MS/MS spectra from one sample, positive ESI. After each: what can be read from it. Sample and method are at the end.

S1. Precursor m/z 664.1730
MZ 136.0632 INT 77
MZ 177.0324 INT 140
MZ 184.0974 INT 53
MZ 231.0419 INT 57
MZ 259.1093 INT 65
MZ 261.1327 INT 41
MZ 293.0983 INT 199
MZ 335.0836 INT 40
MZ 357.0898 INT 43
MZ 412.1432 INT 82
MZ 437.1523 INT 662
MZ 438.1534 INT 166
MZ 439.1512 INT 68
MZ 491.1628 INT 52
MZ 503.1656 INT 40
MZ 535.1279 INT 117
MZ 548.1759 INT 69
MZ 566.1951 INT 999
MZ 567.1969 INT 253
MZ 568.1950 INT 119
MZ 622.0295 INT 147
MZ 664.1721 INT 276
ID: Precursor loses H3PO4 to 566.1951, C5H7NO3 to 535.1279. Formula: undetermined. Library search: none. RT 36 s.

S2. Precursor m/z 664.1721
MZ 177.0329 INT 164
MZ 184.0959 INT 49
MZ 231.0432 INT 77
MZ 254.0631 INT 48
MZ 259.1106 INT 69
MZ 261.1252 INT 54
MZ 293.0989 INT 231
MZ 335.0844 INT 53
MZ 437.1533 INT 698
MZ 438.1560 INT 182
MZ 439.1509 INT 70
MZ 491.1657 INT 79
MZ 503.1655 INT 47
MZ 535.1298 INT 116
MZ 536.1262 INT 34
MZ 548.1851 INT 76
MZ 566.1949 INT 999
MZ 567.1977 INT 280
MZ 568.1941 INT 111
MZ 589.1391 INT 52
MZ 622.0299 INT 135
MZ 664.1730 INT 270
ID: Precursor loses H3PO4 to 566.1949, C5H7NO3 to 535.1298. Formula: undetermined. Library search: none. RT 37 s.

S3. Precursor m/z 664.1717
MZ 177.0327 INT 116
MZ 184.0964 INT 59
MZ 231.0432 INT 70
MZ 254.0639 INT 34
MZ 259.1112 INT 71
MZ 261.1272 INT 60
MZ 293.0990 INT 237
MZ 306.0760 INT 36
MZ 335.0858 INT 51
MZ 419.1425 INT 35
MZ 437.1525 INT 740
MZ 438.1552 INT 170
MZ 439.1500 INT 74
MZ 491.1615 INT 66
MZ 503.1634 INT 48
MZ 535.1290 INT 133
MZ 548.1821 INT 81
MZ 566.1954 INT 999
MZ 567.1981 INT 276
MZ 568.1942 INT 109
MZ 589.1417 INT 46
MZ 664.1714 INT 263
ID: Precursor loses H3PO4 to 566.1954, C5H7NO3 to 535.1290. Formula: undetermined. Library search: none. RT 42 s.

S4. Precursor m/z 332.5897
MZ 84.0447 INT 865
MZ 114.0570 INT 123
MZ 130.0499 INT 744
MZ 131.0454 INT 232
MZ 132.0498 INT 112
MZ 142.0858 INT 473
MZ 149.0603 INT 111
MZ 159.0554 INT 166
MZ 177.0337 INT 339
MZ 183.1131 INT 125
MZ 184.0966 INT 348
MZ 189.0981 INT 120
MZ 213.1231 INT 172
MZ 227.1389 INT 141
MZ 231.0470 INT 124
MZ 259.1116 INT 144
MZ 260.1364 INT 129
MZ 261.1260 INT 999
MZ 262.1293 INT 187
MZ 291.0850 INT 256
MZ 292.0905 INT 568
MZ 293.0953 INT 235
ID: Fragments with one fitting formula: 130.0499 C5H8NO3+, 84.0447 C4H6NO+. Possible markers: 84.0447 (glutamate or glutamine fragment). Formula: undetermined. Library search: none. RT 44 s.

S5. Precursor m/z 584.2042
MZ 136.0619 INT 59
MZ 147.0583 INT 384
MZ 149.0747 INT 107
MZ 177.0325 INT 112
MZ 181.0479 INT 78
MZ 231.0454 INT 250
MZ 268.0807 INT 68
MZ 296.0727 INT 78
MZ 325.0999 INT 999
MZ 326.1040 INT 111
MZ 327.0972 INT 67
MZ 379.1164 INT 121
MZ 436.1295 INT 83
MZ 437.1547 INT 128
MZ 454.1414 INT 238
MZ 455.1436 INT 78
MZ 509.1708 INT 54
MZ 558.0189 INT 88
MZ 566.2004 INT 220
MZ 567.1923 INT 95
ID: Best ion formula, uncertain: C21H38N5O10S2+. (p = 0.52). RT 97 s.

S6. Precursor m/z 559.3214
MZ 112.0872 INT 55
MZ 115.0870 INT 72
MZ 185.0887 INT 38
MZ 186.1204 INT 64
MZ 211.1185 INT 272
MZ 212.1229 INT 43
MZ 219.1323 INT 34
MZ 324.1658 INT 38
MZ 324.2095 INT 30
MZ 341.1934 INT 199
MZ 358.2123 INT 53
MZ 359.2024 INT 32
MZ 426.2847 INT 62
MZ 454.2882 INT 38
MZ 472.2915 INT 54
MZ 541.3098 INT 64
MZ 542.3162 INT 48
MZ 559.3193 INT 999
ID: Precursor loses H2O to 541.3098. Ion C23H43N8O8+, likely [M+H]+ of C23H42N8O8; structure open. (p = 0.73). RT 138 s.

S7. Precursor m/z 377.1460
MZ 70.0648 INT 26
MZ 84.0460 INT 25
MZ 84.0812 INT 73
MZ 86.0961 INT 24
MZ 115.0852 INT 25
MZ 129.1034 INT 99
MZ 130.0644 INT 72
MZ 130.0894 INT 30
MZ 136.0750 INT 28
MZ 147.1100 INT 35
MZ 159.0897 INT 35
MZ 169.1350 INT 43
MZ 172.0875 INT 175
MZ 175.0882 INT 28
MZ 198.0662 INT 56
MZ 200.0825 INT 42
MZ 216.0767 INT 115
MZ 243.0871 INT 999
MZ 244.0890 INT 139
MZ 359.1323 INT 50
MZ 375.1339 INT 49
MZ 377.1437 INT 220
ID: [M+H]+ of C17H20N4O6, probably Riboflavin, Cc1cc2nc3c(=O)[nH]c(=O)nc-3n(CC(O)C(O)C(O)CO)c2cc1C. (p = 0.90). RT 170 s.
Structure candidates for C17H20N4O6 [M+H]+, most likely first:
Riboflavin, Cc1cc2nc3c(=O)[nH]c(=O)nc-3n(CC(O)C(O)C(O)CO)c2cc1C 0.90
none of these 0.10

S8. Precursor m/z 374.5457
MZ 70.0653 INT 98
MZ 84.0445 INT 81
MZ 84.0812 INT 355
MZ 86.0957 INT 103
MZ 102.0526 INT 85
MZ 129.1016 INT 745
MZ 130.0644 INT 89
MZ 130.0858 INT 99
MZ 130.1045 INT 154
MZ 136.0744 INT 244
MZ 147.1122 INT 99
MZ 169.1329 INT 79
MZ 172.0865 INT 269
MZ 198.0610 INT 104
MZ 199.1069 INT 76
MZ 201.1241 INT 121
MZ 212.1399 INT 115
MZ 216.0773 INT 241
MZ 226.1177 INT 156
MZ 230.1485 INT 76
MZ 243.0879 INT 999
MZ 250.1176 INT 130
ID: Fragments with one fitting formula: 172.0865 C10H10N3+, 147.1122 C6H15N2O2+, 130.0858 C6H12NO2+, 86.0957 C5H12N+, 84.0812 C5H10N+. Possible markers: 84.0812 (lysine or pipecolate immonium). Formula: undetermined. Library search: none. RT 171 s.

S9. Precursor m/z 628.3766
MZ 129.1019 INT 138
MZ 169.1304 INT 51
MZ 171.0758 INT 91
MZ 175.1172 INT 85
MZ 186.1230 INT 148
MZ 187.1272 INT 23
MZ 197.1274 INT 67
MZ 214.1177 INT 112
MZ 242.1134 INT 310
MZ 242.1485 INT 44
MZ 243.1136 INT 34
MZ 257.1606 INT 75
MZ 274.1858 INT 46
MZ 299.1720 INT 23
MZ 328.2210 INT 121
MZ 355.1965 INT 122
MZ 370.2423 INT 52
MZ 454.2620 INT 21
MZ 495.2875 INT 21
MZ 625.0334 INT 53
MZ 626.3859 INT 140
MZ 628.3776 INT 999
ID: Ion C27H50N9O8+, likely [M+H]+ of C27H49N9O8; structure open. A better scan would help confirm this. (p = 0.75). RT 183 s.

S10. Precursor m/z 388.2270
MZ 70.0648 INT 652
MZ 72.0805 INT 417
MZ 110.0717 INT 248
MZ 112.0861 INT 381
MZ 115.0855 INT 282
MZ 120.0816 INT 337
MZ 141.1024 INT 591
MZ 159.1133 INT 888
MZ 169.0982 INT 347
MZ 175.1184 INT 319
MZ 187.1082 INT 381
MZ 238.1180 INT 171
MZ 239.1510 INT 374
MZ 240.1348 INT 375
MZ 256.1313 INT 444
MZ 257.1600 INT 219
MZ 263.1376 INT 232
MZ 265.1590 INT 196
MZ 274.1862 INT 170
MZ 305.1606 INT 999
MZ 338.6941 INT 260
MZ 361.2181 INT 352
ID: Fragments with one fitting formula: 141.1024 C7H13N2O+, 112.0861 C5H10N3+, 72.0805 C4H10N+, 70.0648 C4H8N+. Possible markers: 70.0648 (proline immonium). Formula: undetermined. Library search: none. RT 185 s.

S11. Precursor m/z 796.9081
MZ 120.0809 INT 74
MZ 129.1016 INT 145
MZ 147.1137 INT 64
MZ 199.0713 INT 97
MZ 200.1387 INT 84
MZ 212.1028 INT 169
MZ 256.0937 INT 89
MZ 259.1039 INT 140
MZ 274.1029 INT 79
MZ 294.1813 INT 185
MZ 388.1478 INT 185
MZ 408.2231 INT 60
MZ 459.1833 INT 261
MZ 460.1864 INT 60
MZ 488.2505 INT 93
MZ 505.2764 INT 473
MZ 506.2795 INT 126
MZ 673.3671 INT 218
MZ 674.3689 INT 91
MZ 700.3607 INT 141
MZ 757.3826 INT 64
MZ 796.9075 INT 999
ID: Fragments with one fitting formula: 120.0809 C8H10N+. Possible markers: 120.0809 (phenylalanine immonium). Formula: undetermined. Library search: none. RT 192 s.

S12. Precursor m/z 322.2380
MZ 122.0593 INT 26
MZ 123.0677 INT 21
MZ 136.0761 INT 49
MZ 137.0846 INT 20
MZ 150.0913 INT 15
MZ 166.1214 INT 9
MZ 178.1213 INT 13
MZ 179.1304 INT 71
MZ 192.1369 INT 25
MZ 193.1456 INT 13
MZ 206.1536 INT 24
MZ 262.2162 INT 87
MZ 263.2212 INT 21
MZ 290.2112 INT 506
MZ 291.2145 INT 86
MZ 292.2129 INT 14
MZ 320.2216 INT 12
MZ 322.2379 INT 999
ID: Precursor loses CH4O to 290.2112, C2H4O2 to 262.2162. Assigned ions: 290.2112 C18H28NO2+, 262.2162 C17H28NO+. Tentatively methyl 12-(5-hydroxy-6-methyl-2-pyridinyl)dodecanoate, COC(=O)CCCCCCCCCCCc1ccc(O)c(C)n1 or a related isomer (C19H31NO3, [M+H]+). (p = 0.50). RT 288 s.
Structure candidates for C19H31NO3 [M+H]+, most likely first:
methyl 12-(5-hydroxy-6-methyl-2-pyridinyl)dodecanoate, COC(=O)CCCCCCCCCCCc1ccc(O)c(C)n1 0.27
none of these 0.73

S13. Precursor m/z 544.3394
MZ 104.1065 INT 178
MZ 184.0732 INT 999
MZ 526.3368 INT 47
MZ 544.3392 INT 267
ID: Likely the lipid LPC 20:4 (C28H50NO7P, [M+H]+). (p = 0.73). RT 382 s.

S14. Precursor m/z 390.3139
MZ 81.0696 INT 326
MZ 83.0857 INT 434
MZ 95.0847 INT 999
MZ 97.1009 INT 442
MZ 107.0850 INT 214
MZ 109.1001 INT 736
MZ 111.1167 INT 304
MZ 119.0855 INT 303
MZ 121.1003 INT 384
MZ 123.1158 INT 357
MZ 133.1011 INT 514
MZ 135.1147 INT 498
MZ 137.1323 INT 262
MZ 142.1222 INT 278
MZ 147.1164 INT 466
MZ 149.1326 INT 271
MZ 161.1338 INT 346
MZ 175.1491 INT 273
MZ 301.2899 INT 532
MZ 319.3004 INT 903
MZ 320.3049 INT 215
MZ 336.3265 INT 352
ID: Fragments with one fitting formula: 147.1164 C11H15+, 133.1011 C10H13+, 97.1009 C7H13+, 95.0847 C7H11+, 83.0857 C6H11+. Formula: undetermined. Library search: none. RT 475 s.

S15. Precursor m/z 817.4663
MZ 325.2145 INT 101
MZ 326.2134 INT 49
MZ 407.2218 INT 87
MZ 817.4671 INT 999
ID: Ion C50H66NaO8+, likely [M+Na]+ of C50H66O8; structure open. A better scan would help confirm this. (p = 0.73). RT 495 s.
Structure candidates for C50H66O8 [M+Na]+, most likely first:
CC(C)(C)c1cc(C(C)(CC(=O)OCCOC(=O)CC(C)(c2ccc(O)c(C(C)(C)C)c2)c2ccc(O)c(C(C)(C)C)c2)c2ccc(O)c(C(C)(C)C)c2)ccc1O 0.37
CC(C)(C)c1cc(O)ccc1C(C)(CC(=O)OCCOC(=O)CC(C)(c1ccc(O)cc1C(C)(C)C)c1ccc(O)cc1C(C)(C)C)c1ccc(O)cc1C(C)(C)C 0.05
none of these 0.58

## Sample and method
Organism or sample type: Mus musculus
Mass spectrometer: impact
This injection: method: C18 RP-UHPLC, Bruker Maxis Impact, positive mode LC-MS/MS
